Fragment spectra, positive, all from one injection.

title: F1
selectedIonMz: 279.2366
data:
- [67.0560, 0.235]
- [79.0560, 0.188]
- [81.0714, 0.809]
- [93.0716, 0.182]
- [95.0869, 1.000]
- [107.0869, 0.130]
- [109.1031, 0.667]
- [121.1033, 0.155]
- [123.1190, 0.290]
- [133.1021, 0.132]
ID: No annotation. Eluted at 7.7 min.

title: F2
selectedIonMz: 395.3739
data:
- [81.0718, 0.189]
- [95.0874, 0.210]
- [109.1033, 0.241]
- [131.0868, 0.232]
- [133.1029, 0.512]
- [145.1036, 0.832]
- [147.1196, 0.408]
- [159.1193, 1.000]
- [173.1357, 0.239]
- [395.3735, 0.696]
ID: Low-mass fragments fit 131.0868 C10H11+. Eluted at 7.8 min.

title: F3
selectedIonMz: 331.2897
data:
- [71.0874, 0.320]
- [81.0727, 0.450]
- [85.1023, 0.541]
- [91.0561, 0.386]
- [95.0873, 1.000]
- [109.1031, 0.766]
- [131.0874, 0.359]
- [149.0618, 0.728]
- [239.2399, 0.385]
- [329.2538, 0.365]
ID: Low-mass fragments fit 85.1023 C6H13+. Eluted at 8.0 min.

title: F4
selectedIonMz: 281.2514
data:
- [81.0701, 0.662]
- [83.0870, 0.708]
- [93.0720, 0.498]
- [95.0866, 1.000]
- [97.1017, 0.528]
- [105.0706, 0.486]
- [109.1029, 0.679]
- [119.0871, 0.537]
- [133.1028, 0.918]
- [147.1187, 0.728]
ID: Low-mass fragments fit 81.0701 C6H9+. Eluted at 8.1 min.

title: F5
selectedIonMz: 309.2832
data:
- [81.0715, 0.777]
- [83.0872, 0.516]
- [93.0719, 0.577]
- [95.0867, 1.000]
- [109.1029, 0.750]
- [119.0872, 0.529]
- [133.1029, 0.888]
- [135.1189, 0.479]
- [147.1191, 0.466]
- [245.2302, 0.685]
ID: Low-mass fragments fit 95.0867 C7H11+. Eluted at 8.1 min.

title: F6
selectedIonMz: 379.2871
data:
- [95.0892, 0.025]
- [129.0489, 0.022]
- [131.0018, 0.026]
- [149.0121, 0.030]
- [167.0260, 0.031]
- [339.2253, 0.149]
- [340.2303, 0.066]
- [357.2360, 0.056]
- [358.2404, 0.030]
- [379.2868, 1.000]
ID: Tentative composition C23H39O4+. This scan alone may not settle the call. Eluted at 8.1 min.

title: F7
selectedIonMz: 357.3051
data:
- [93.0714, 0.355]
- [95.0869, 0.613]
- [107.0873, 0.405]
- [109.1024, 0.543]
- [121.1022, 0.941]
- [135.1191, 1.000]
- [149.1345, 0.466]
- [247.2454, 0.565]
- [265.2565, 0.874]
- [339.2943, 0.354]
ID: Precursor loses H2O to 339.2943. Low-mass fragments fit 121.1022 C9H13+, 109.1024 C8H13+. Eluted at 8.1 min.

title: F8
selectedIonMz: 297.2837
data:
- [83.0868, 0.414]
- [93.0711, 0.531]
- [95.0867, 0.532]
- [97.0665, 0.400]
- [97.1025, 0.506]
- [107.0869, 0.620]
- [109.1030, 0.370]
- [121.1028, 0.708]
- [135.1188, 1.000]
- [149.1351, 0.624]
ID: Low-mass fragments fit 97.1025 C7H13+, 95.0867 C7H11+, 93.0711 C7H9+. Eluted at 8.2 min.

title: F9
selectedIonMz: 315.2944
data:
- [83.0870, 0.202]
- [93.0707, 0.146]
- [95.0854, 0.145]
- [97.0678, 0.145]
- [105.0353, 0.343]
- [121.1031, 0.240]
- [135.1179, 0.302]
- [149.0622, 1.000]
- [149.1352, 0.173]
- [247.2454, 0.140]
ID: Low-mass fragments fit 95.0854 C7H11+, 93.0707 C7H9+. Eluted at 8.2 min.

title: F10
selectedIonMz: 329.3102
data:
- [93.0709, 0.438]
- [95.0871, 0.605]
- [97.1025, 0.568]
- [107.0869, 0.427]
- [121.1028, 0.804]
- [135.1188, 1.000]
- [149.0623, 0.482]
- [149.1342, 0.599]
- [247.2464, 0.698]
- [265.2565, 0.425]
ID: Low-mass fragments fit 97.1025 C7H13+, 93.0709 C7H9+. Eluted at 8.5 min.

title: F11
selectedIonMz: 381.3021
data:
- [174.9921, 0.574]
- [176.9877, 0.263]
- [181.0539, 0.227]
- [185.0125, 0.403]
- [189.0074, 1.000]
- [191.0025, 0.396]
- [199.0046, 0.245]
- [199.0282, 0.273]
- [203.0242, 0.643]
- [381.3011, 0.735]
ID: Tentative composition C21H42NaO4+. Another ion of the same compound would help confirm this. Much of the strong signal is not assigned to this ion. Eluted at 8.6 min.

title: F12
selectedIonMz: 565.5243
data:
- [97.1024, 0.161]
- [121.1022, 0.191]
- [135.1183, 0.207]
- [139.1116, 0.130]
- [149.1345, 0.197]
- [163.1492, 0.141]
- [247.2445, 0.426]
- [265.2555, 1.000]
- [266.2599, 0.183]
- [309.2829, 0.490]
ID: Ion formula C36H69O4+; adduct and structure open. Eluted at 8.6 min.

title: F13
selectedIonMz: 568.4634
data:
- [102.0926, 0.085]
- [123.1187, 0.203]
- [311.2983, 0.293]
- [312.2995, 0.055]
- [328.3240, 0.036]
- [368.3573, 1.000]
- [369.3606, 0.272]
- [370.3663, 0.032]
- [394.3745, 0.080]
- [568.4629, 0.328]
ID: Tentative composition C33H62NO6+. This scan alone may not settle the call. Much of the strong signal is not assigned to this ion. Eluted at 8.7 min.

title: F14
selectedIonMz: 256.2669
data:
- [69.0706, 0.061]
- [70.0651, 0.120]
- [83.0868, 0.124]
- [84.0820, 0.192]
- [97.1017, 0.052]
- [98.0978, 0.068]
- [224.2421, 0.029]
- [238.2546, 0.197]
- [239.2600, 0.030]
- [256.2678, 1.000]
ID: Unknown. Eluted at 8.7 min.

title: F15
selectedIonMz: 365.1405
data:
- [105.0712, 0.206, "C8H9+"]
- [131.0870, 0.184, "C10H11+"]
- [133.1026, 0.279, "C10H13+"]
- [145.1030, 0.732, "C11H13+"]
- [147.1190, 0.276]
- [157.1031, 0.190, "C12H13+"]
- [159.1186, 0.462, "C12H15+"]
- [173.1340, 0.173, "C13H17+"]
- [213.1652, 0.155, "C16H21+"]
- [365.1402, 1.000, "precursor"]
ID: Tentative composition C20H22NaO5+. This scan alone may not settle the call. Eluted at 8.7 min.

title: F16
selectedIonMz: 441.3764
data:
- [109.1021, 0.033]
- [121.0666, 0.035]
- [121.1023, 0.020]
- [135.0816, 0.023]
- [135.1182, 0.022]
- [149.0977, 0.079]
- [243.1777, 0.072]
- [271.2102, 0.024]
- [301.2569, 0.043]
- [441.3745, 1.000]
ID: Tentative composition C30H49O2+. Eluted at 8.8 min.

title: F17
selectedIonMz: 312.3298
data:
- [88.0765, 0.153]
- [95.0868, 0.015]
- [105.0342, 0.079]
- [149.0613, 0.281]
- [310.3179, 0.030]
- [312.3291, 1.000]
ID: Ion formula C20H42NO+; adduct and structure open. This scan alone may not settle the call. Eluted at 8.9 min.

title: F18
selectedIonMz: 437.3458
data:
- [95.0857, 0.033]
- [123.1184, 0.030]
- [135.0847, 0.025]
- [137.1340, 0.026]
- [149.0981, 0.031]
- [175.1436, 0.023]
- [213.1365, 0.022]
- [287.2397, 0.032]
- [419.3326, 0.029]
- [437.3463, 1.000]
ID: Tentative composition C30H45O2+. Eluted at 8.9 min.

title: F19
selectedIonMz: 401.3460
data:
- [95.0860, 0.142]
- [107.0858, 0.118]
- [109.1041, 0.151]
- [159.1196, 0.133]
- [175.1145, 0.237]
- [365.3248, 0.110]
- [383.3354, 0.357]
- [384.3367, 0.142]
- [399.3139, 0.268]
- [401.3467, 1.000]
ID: Precursor loses H2O to 383.3354, 2 H2O to 365.3248. Low-mass fragments fit 107.0858 C8H11+, 95.0860 C7H11+. Eluted at 8.9 min.

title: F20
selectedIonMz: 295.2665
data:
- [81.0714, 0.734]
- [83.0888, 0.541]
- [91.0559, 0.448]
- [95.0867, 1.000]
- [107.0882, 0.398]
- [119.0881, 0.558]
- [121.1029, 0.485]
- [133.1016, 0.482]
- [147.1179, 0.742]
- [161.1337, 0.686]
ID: Tentative composition C19H35O2+. This scan alone may not settle the call. Eluted at 9.1 min.

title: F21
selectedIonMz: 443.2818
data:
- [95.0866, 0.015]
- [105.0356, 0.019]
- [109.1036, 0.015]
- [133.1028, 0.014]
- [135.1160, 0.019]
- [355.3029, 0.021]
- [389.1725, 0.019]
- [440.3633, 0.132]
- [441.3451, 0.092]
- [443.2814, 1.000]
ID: Low-mass fragments fit 95.0866 C7H11+. Eluted at 9.1 min.

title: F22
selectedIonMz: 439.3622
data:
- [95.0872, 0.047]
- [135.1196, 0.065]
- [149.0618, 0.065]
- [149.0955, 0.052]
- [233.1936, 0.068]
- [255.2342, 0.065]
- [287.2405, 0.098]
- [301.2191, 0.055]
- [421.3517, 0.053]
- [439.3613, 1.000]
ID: Ion formula C30H47O2+; adduct and structure open. This scan alone may not settle the call. Eluted at 9.1 min.

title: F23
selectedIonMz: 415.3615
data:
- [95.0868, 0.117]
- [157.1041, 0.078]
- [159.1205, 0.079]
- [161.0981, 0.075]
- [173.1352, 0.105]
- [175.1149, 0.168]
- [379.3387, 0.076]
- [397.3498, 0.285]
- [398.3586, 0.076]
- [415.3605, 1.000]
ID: Tentative composition C28H47O2+. Eluted at 9.2 min.

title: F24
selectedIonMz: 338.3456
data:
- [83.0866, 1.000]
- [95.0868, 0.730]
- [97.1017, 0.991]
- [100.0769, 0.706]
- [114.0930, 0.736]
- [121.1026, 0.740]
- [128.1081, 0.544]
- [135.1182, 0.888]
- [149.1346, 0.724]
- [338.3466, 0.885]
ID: Tentative formulas, best first: C22H44NO+ 0.81. Top candidate: [M+H]+ of C22H43NO. Assuming C22H44NO+: fragments: 135.1182 C10H15+, 128.1081 C7H14NO+, 121.1026 C9H13+, 100.0769 C5H10NO+, 97.1017 C7H13+, 95.0868 C7H11+, 83.0866 C6H11+. Eluted at 9.2 min.

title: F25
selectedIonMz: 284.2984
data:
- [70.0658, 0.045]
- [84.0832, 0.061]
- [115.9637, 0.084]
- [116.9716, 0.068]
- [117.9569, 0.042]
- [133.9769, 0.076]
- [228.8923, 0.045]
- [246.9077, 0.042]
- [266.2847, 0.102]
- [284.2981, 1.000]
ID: Tentative composition C18H38NO+. This scan alone may not settle the call. Eluted at 9.3 min.

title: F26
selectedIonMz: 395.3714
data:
- [81.0716, 0.317]
- [105.0701, 0.290, "C8H9+"]
- [107.0864, 0.269, "C8H11+"]
- [109.1036, 0.299]
- [131.0866, 0.357, "C10H11+"]
- [133.1027, 0.442, "C10H13+"]
- [145.1031, 1.000]
- [147.1187, 0.408, "C11H15+"]
- [159.1188, 0.804, "C12H15+"]
- [395.3709, 0.699, "precursor"]
ID: Tentative composition C29H47+. Another ion of the same compound would help confirm this. Eluted at 9.3 min.

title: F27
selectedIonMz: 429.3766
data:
- [95.0864, 0.094, "C7H11+"]
- [135.1183, 0.057, "C10H15+"]
- [145.1023, 0.058, "C11H13+"]
- [147.1189, 0.059]
- [157.1028, 0.068, "C12H13+"]
- [159.1192, 0.089]
- [175.1136, 0.158, "C12H15O+"]
- [393.3553, 0.097, "C29H45+ (loss of 2 H2O)"]
- [411.3667, 0.251]
- [429.3775, 1.000, "precursor"]
ID: Ion C29H49O2+, likely [M+H]+ of C29H48O2; structure open. Class: Steroids and steroid derivatives. This scan alone may not settle the call. Eluted at 9.4 min.
Structure candidates for C29H48O2 [M+H]+, most likely first: 0.27 CCC(CCC(C)C1CCC2C3C(=O)C=C4CC(O)CCC4(C)C3CCC12C)C(C)C; 0.08 CCC(CCC(C)C1CCC2C3C(C=O)=C4CC(O)CCC4(C)C3CCC12C)C(C)C; 0.04 Stigmastane-3,6-dione, CCC(CCC(C)C1CCC2C3CC(=O)C4CC(=O)CCC4(C)C3CCC12C)C(C)C; 0.03 CCC(CCC(C)C1CCC2C3C(=O)C(=O)C4CCCCC4(C)C3CCC12C)C(C)C; 0.58 other

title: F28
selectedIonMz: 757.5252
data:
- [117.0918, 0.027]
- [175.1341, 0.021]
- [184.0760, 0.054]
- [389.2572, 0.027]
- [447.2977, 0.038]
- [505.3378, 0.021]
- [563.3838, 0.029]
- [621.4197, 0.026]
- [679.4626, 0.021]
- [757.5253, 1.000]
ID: Low-mass fragments fit 117.0918 C6H13O2+. Eluted at 9.5 min.

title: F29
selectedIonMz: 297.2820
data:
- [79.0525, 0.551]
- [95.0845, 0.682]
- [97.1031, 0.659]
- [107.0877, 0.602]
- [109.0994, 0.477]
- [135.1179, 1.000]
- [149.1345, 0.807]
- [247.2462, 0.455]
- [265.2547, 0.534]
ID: Tentatively the lipid FA 18:1 methyl ester (C19H36O2, [M+H]+). Much of the strong signal is not assigned to this ion. Eluted at 9.5 min.

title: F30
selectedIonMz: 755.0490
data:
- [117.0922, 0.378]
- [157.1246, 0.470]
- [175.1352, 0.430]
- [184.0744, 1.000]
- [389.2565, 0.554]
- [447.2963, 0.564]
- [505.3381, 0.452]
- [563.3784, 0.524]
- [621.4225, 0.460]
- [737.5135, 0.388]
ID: Low-mass fragments fit 117.0922 C6H13O2+. Eluted at 9.5 min.

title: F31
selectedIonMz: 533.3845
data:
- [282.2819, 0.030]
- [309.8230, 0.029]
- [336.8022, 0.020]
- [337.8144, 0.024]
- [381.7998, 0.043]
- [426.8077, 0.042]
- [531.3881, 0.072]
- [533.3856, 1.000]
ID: Tentative composition C30H54NaO6+. Another ion of the same compound would help confirm this. Eluted at 9.5 min.

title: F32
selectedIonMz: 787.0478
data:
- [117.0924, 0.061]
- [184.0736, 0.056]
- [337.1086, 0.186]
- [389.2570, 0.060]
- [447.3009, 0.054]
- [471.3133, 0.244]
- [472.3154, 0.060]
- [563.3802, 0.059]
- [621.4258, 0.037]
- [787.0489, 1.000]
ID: Low-mass fragments fit 117.0924 C6H13O2+. Eluted at 9.6 min.

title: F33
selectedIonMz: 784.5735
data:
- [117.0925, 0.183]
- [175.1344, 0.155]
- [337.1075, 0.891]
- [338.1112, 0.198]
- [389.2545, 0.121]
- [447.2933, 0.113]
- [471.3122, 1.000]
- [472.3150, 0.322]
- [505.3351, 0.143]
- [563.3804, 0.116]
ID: Tentative composition C44H83NO6PS+. This scan alone may not settle the call. Eluted at 9.6 min.

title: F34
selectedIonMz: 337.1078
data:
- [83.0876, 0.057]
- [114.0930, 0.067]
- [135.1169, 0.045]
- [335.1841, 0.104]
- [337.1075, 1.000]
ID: Tentative composition C18H18NaO5+. This scan alone may not settle the call. Eluted at 9.7 min.

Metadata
Sample origin: Homo sapiens
Mass spectrometer: maXis
Preparation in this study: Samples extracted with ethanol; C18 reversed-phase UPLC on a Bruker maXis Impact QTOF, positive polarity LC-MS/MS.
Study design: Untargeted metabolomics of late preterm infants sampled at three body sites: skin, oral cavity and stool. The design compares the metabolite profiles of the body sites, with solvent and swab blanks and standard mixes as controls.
Method: C18 RP-UPLC maXis Impact positive mode
Clinical group: healthy late preterm infant
Material: feces
